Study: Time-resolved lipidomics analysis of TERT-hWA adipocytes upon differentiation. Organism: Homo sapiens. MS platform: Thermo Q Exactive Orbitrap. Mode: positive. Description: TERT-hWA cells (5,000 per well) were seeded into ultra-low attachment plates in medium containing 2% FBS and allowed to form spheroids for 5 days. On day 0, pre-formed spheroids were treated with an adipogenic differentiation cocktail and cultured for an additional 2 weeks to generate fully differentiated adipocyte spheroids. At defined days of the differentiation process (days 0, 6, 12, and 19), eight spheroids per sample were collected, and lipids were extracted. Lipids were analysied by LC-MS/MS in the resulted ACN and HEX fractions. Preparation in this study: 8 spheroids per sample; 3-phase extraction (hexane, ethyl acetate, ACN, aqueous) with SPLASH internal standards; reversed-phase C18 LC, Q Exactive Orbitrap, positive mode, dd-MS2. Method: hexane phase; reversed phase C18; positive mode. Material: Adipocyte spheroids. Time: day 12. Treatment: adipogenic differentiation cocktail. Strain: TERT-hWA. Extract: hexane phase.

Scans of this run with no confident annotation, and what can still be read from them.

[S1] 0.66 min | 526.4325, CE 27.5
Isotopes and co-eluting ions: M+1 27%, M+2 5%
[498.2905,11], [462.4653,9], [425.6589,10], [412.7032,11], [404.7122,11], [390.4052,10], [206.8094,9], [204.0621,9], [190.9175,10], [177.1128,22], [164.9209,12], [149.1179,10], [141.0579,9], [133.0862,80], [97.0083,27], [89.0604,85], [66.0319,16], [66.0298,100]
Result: C27H60NO8+; most likely C27H56O8 as [M+NH4]+. No structure assigned.

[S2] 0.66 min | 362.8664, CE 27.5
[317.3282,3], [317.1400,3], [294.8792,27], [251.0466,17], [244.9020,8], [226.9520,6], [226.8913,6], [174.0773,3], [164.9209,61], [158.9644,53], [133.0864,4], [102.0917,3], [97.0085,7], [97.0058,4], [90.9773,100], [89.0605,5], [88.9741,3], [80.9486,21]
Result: Reads as inorganic or metal-containing ion. Estimated probability 0.80. The spectrum may be mixed.

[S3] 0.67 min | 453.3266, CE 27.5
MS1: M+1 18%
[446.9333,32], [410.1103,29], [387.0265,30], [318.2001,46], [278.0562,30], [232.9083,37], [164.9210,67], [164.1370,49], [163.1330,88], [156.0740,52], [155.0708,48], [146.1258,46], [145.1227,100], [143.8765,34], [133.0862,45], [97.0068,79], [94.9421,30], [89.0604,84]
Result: Composition C22H46NO8+; not identified further. The selected precursor is its M+1 isotope peak.

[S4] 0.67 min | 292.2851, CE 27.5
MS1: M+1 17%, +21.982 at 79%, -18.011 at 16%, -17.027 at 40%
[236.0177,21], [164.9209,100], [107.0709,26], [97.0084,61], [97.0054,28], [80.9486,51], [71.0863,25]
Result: Tentative composition C16H38NO3+. Much of the strong signal is not assigned to this ion.

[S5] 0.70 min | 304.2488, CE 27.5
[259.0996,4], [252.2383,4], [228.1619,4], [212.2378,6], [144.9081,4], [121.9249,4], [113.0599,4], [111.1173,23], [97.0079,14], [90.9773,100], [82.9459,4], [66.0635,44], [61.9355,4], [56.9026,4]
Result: Composition C16H34NO4+; not identified further. A better scan would help confirm this. Much of the strong signal is not assigned to this ion. The spectrum may be mixed.

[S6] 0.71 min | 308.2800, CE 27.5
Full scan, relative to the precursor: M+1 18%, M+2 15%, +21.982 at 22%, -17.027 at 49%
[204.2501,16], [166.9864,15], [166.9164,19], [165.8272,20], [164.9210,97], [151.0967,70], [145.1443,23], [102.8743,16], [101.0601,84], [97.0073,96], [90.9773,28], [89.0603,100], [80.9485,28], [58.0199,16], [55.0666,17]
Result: Tentative composition C16H38NO4+. Much of the strong signal is not assigned to this ion.

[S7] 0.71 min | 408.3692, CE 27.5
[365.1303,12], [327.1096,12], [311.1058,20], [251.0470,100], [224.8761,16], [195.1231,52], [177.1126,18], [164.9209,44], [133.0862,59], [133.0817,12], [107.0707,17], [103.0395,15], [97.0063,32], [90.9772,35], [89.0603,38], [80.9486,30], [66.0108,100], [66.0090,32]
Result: Tentative composition C22H50NO5+. The spectrum may be mixed.

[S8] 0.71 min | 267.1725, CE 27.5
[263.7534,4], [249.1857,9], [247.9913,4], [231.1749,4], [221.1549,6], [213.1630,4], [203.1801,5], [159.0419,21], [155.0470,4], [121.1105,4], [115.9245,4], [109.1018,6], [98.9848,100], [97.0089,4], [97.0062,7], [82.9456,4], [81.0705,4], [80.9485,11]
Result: Low-mass fragments fit 109.1018 C8H13+. No confident formula. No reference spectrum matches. The spectrum may be mixed.

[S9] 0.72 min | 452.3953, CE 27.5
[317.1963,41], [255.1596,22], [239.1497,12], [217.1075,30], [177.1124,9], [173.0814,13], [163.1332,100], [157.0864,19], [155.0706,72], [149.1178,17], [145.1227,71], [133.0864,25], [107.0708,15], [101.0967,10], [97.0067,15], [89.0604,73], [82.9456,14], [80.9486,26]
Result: C24H54NO6+; most likely C24H50O6 as [M+NH4]+. No structure assigned. Estimated probability 0.76. The spectrum may be mixed.
Annotated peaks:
- 101.0967 = C6H13O+
- 107.0708 = C4H11O3+
- 145.1227 = C8H17O2+
- 149.1178 = C7H17O3+
- 155.0706 = C8H11O3+
- 157.0864 = C8H13O3+
- 163.1332 = C8H19O3+
- 173.0814 = C8H13O4+
- 239.1497 = C10H23O6+
Ranked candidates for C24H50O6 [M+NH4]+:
- CCCCCCCCCCCCCCOCCOCCOCCOCCOCCO (0.19)
- CCCCCCCCCCOCCOCCOCCOCCOCCOCCCC (0.09)
- not listed (0.72)

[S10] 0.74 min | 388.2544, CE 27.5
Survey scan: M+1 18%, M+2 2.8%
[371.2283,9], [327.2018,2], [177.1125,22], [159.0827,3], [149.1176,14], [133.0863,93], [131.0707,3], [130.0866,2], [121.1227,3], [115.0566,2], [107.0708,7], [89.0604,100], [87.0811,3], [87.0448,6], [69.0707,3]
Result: [M+NH4]+ of C16H34O9, probably Octaethylene glycol, OCCOCCOCCOCCOCCOCCOCCOCCO. Class: Organooxygen compounds. Estimated probability 0.89.
Annotated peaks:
- 87.0448 = C4H7O2+
- 89.0604 = C4H9O2+ (*CCOCCO)
- 107.0708 = C4H11O3+ (*OCCOCCO)
- 133.0863 = C6H13O3+ (*CCOCCOCCO)
- 149.1176 = C7H17O3+
- 177.1125 = C8H17O4+ (*CCOCCOCCOCCO)
- 371.2283 = C16H35O9+ loss of NH3
Ranked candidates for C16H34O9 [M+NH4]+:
- Octaethylene glycol, OCCOCCOCCOCCOCCOCCOCCOCCO (0.89)
- not listed (0.11)

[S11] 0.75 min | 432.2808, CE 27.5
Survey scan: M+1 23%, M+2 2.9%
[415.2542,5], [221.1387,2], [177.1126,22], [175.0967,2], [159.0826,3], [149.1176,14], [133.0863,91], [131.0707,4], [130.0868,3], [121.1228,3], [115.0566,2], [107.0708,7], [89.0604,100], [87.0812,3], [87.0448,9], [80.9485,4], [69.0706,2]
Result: [M+NH4]+ of C18H38O10, probably Nonaethylene glycol, OCCOCCOCCOCCOCCOCCOCCOCCOCCO. Class: Organooxygen compounds. Estimated probability 0.86.
Annotated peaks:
- 87.0448 = C4H7O2+
- 89.0604 = C4H9O2+ (*CCOCCO)
- 107.0708 = C4H11O3+ (*OCCOCCO)
- 131.0707 = C6H11O3+
- 133.0863 = C6H13O3+ (*CCOCCOCCO)
- 149.1176 = C7H17O3+
- 177.1126 = C8H17O4+ (*CCOCCOCCOCCO)
- 415.2542 = C18H39O10+ loss of NH3
Ranked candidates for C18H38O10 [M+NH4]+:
- Nonaethylene glycol, OCCOCCOCCOCCOCCOCCOCCOCCOCCO (0.86)
- not listed (0.14)

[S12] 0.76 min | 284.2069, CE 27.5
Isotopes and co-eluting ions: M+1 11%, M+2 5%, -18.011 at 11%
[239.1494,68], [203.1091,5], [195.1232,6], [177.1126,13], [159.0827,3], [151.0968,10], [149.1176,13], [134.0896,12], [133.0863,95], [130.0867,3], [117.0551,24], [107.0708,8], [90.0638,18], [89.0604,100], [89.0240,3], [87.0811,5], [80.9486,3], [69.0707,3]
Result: C12H30NO6+; most likely C12H26O6 as [M+NH4]+. No structure assigned. Estimated probability 0.79.
Annotated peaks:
- 87.0811 = C5H11O+ loss of C7H19NO5
- 89.0604 = C4H9O2+ loss of C8H21NO4
- 107.0708 = C4H11O3+ loss of C8H19NO3
- 117.0551 = C5H9O3+ loss of C7H21NO3
- 133.0863 = C6H13O3+ loss of C6H17NO3
- 149.1176 = C7H17O3+ loss of C5H13NO3
- 151.0968 = C6H15O4+ loss of C6H15NO2
- 195.1232 = C8H19O5+ loss of C4H11NO
- 239.1494 = C10H23O6+ loss of C2H7N

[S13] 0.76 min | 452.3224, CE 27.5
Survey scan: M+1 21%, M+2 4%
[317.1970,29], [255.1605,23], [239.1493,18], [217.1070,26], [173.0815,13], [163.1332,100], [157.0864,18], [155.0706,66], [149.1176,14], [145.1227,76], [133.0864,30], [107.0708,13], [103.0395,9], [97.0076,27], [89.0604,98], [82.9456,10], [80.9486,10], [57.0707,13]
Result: [M+NH4]+ of C22H42O8, probably Bis[2-(2-butoxyethoxy)ethyl] hexandioate, CCCCOCCOCCOC(=O)CCCCC(=O)OCCOCCOCCCC. Estimated probability 0.71.
Annotated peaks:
- 57.0707 = C4H9+ (*CCCC)
- 89.0604 = C4H9O2+
- 103.0395 = C4H7O3+
- 107.0708 = C4H11O3+
- 133.0864 = C6H13O3+
- 145.1227 = C8H17O2+ (*CCOCCOCCCC)
- 149.1176 = C7H17O3+
- 155.0706 = C8H11O3+
- 157.0864 = C8H13O3+
- 163.1332 = C8H19O3+ (*OCCOCCOCCCC)
- 173.0815 = C8H13O4+
- 217.1070 = C10H17O5+
- 239.1493 = C10H23O6+
Ranked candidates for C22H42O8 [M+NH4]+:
- Bis[2-(2-butoxyethoxy)ethyl] hexandioate, CCCCOCCOCCOC(=O)CCCCC(=O)OCCOCCOCCCC (0.71)
- not listed (0.29)

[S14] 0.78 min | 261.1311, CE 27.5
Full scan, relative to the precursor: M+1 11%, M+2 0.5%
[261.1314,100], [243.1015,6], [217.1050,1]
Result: Tentative composition C10H22NaO6+.

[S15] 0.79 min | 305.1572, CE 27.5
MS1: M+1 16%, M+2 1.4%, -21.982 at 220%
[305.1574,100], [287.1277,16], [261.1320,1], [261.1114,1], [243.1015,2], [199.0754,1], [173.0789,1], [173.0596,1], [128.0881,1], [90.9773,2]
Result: Composition C12H26NaO7+; not identified further.

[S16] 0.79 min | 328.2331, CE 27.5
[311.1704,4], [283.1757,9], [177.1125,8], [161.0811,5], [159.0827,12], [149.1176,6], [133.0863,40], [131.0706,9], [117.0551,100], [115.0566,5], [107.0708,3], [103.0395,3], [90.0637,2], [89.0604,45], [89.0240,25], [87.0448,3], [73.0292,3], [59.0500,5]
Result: Tentative composition C14H34NO7+. Estimated probability 0.59. The spectrum may be mixed.
Annotated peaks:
- 59.0500 = C3H7O+
- 89.0240 = C3H5O3+
- 89.0604 = C4H9O2+
- 117.0551 = C5H9O3+
- 131.0706 = C6H11O3+ loss of C8H23NO4
- 133.0863 = C6H13O3+ loss of C8H21NO4
- 149.1176 = C7H17O3+ loss of C7H17NO4
- 161.0811 = C7H13O4+ loss of C7H21NO3
- 177.1125 = C8H17O4+ loss of C6H17NO3
- 283.1757 = C12H27O7+ loss of C2H7N

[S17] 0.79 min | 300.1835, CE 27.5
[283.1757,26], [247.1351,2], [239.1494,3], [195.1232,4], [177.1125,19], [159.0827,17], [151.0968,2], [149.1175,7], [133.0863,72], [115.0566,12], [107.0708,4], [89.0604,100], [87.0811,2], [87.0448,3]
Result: C12H28NO7+; most likely C12H24O7 as [M+NH4]+. No structure assigned. The selected precursor is its M+2 isotope peak. Estimated probability 0.89. The spectrum may be mixed.

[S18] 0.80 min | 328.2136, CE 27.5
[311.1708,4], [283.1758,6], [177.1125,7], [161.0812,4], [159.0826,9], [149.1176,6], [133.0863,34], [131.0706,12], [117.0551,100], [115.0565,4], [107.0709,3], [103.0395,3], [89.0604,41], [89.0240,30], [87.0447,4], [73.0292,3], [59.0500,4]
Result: Tentative composition C17H30NO5+. This spectrum alone may not be enough to confirm it. Estimated probability 0.59. The spectrum may be mixed.
Annotated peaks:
- 87.0447 = C4H7O2+
- 89.0240 = C3H5O3+
- 117.0551 = C5H9O3+
- 131.0706 = C6H11O3+ loss of C11H19NO2
- 149.1176 = C7H17O3+ loss of C10H13NO2
- 161.0812 = C7H13O4+ loss of C10H17NO

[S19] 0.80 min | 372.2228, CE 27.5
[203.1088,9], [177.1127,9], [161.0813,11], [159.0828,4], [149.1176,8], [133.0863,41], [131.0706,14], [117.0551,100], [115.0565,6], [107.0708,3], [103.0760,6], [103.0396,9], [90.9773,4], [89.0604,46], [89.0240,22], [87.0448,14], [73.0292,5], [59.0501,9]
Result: [M+NH4]+ of C15H30O9, probably COC(=O)COCCOCCOCCOCCOCCOCCO. Class: Carboxylic acids and derivatives. Estimated probability 0.70. The spectrum may be mixed.
Annotated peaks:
- 59.0501 = C3H7O+
- 73.0292 = C3H5O2+
- 87.0448 = C4H7O2+
- 89.0240 = C3H5O3+
- 89.0604 = C4H9O2+ (*CCOCCO)
- 103.0396 = C4H7O3+
- 103.0760 = C5H11O2+
- 117.0551 = C5H9O3+
- 131.0706 = C6H11O3+
- 133.0863 = C6H13O3+ (*CCOCCOCCO)
- 149.1176 = C7H17O3+
- 161.0813 = C7H13O4+
- 177.1127 = C8H17O4+ (*CCOCCOCCOCCO)
Ranked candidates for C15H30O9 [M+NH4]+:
- COC(=O)COCCOCCOCCOCCOCCOCCO (0.70)
- O=C(O)CCOCCOCCOCCOCCOCCOCCO (0.05)
- not listed (0.25)

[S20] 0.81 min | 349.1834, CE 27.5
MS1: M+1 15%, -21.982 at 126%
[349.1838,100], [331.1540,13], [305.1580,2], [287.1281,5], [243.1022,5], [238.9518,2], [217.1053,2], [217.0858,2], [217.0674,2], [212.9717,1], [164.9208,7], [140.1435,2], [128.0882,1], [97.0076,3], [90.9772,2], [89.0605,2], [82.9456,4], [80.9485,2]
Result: Composition C14H30NaO8+; not identified further.

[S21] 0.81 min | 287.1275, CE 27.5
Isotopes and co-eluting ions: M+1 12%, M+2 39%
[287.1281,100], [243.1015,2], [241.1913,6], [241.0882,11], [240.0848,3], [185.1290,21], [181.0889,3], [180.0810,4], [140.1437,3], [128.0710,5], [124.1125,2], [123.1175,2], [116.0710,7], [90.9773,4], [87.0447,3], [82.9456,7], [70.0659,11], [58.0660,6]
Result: Low-mass fragments fit 140.1437 C9H18N+, 124.1125 C8H14N+, 123.1175 C9H15+, 116.0710 C5H10NO2+, 87.0447 C4H7O2+, 70.0659 C4H8N+, 58.0660 C3H8N+. Candidate ion formulas, none certain: C11H20N4O3P+, score 0.16. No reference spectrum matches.

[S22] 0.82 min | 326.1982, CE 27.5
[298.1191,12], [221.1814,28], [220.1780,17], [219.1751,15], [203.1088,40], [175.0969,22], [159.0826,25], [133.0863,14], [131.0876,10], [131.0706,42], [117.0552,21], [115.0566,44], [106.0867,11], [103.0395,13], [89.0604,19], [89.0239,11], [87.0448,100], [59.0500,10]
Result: Low-mass fragments fit 117.0552 C5H9O3+, 106.0867 C4H12NO2+, 103.0395 C4H7O3+, 89.0604 C4H9O2+, 89.0239 C3H5O3+, 87.0448 C4H7O2+, 59.0500 C3H7O+. No confident formula. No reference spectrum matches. The spectrum may be mixed.

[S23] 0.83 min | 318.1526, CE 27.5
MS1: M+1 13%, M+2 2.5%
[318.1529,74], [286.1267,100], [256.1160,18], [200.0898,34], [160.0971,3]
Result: Neutral losses: CH4O to 286.1267. Candidate ion formulas, none certain: C12H25NNaO7+, score 0.52. Top candidate: [M+Na]+ of C12H25NO7. Under C12H25NNaO7+: main product ions: 286.1267 C11H21NNaO6+, 256.1160 C10H19NNaO5+, 200.0898 C7H15NNaO4+. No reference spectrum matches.

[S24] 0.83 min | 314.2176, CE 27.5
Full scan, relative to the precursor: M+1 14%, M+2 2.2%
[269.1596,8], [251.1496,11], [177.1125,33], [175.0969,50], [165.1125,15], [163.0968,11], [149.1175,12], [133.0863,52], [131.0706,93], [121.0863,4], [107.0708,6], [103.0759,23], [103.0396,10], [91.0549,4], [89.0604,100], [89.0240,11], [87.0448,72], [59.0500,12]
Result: C13H32NO7+; most likely C13H28O7 as [M+NH4]+. No structure assigned. Class: Organooxygen compounds. Estimated probability 0.74.
Annotated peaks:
- 59.0500 = C3H7O+
- 87.0448 = C4H7O2+
- 89.0240 = C3H5O3+
- 89.0604 = C4H9O2+
- 103.0396 = C4H7O3+
- 103.0759 = C5H11O2+
- 107.0708 = C4H11O3+
- 131.0706 = C6H11O3+ loss of C7H21NO4
- 133.0863 = C6H13O3+ loss of C7H19NO4
- 149.1175 = C7H17O3+ loss of C6H15NO4
- 163.0968 = C7H15O4+ loss of C6H17NO3
- 165.1125 = C7H17O4+ loss of C6H15NO3
- 251.1496 = C11H23O6+ loss of C2H9NO
- 269.1596 = C11H25O7+ loss of C2H7N

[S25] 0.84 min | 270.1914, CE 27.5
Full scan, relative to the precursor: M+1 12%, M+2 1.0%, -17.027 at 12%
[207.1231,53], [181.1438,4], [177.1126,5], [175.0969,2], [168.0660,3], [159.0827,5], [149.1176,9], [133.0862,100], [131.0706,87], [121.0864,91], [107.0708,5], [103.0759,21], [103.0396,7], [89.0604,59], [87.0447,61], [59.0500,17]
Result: C11H28NO6+; most likely C11H24O6 as [M+NH4]+. No structure assigned. Class: Organooxygen compounds. Estimated probability 0.89.
Annotated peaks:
- 59.0500 = C3H7O+
- 87.0447 = C4H7O2+ loss of C7H21NO4
- 89.0604 = C4H9O2+ loss of C7H19NO4
- 103.0396 = C4H7O3+ loss of C7H21NO3
- 103.0759 = C5H11O2+ loss of C6H17NO4
- 107.0708 = C4H11O3+ loss of C7H17NO3
- 121.0864 = C5H13O3+ loss of C6H15NO3
- 131.0706 = C6H11O3+ loss of C5H17NO3
- 133.0862 = C6H13O3+ loss of C5H15NO3
- 149.1176 = C7H17O3+ loss of C4H11NO3
- 177.1126 = C8H17O4+ loss of C3H11NO2
- 207.1231 = C9H19O5+ loss of C2H9NO
